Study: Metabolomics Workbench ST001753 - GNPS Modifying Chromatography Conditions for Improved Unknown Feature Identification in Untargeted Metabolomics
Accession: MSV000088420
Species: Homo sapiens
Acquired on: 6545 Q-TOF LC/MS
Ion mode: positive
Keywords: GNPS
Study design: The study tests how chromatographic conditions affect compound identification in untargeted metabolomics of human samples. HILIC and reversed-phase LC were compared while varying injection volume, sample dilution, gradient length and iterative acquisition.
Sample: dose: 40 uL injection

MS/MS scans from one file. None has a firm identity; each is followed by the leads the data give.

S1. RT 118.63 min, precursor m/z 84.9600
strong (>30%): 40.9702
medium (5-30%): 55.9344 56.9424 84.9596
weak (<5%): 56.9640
Likely inorganic or metal-containing ion.

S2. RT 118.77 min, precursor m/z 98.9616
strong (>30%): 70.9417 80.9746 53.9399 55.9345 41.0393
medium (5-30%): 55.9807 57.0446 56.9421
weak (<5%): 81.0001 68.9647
Likely inorganic or metal-containing ion.

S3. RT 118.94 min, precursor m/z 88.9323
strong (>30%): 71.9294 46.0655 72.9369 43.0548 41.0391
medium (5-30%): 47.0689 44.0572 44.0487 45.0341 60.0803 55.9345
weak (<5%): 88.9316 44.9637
Reads as iron adduct ion (FeHO2+).

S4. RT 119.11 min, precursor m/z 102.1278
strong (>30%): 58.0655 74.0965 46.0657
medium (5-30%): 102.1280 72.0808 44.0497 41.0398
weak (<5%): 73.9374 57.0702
Likely Triethylamine, CCN(CC)CC (C6H15N, [M+H]+).
Structure candidates for C6H15N [M+H]+, most likely first: 80% Triethylamine, CCN(CC)CC | 20% other
Assigned peaks: 44.0497 C2H6N+ | 46.0657 C2H8N+ | 57.0702 C4H9+ | 58.0655 C3H8N+ | 72.0808 C4H10N+ | 74.0965 C4H12N+ | 102.1280 C6H16N+ (precursor)

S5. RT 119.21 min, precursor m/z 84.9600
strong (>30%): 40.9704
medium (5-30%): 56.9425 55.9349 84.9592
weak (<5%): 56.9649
Likely inorganic or metal-containing ion.

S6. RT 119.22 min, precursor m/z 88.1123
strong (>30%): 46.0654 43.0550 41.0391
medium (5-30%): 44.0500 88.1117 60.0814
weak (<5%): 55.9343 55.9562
C5H14N+; most likely C5H13N as [M+H]+. No structure assigned.
Structure candidates for C5H13N [M+H]+, most likely first: 16% N-ethylpropan-1-amine, CCCNCC | 8% N,N-dimethylpropan-1-amine, CCCN(C)C | 4% N-ethylpropan-2-amine, CCNC(C)C | 3% methanidyl-methyl-propan-2-ylazanium, [CH2-][NH+](C)C(C)C | 69% other
Assigned peaks: 41.0391 C3H5+ | 43.0550 C3H7+ | 44.0500 C2H6N+ | 46.0654 C2H8N+ | 60.0814 C3H10N+ | 88.1117 C5H14N+ (precursor)

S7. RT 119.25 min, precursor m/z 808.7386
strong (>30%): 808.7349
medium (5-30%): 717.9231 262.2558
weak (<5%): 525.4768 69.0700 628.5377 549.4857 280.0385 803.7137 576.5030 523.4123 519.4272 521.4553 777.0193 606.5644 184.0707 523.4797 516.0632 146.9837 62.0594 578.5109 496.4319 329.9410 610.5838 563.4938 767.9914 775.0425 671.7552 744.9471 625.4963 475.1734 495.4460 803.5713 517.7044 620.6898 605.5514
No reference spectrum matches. Formula: undetermined. Fragments with one fitting formula: 69.0700 C5H9+, 62.0594 C2H8NO+.

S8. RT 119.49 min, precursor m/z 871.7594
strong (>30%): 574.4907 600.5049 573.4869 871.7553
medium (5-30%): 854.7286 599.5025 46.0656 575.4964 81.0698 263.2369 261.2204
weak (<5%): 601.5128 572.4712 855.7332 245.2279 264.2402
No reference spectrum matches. Formula: undetermined. Precursor loses NH3 to 854.7286. Fragments with one fitting formula: 81.0698 C6H9+, 46.0656 C2H8N+.

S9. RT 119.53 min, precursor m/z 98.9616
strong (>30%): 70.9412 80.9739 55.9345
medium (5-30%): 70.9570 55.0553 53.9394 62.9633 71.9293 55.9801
Likely inorganic or metal-containing ion.

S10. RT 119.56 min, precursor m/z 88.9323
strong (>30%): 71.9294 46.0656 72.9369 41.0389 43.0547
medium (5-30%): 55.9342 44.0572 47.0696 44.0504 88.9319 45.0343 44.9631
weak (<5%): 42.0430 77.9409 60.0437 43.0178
Reads as iron adduct ion (FeHO2+).

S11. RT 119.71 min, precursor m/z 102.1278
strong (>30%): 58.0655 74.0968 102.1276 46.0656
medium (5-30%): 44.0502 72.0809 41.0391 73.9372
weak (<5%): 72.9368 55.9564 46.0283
Likely Triethylamine, CCN(CC)CC (C6H15N, [M+H]+).
Structure candidates for C6H15N [M+H]+, most likely first: 80% Triethylamine, CCN(CC)CC | 20% other
Assigned peaks: 41.0391 C3H5+ | 44.0502 C2H6N+ | 46.0656 C2H8N+ | 58.0655 C3H8N+ | 72.0809 C4H10N+ | 74.0968 C4H12N+ | 102.1276 C6H16N+ (precursor)

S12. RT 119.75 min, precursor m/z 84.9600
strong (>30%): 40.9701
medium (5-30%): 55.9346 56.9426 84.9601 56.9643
Likely inorganic or metal-containing ion.

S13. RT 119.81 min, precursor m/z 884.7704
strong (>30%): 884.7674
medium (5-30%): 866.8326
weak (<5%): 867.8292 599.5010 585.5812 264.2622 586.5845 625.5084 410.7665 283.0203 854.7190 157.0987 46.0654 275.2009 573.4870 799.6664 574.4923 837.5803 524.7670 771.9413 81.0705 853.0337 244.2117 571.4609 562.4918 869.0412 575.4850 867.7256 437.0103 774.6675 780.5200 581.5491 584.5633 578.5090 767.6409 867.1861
Ion formula probably C56H102NO6+.

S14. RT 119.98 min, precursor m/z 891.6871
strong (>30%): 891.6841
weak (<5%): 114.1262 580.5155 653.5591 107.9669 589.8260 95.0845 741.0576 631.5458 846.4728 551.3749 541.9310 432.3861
Ion formula probably C55H96KO6+. Another ion of the same compound would help confirm this.

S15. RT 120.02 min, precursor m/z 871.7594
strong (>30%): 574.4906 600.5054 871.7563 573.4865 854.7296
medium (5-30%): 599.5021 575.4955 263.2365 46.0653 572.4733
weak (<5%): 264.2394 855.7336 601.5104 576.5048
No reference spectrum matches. Formula: undetermined. Precursor loses NH3 to 854.7296. Fragments with one fitting formula: 46.0653 C2H8N+.
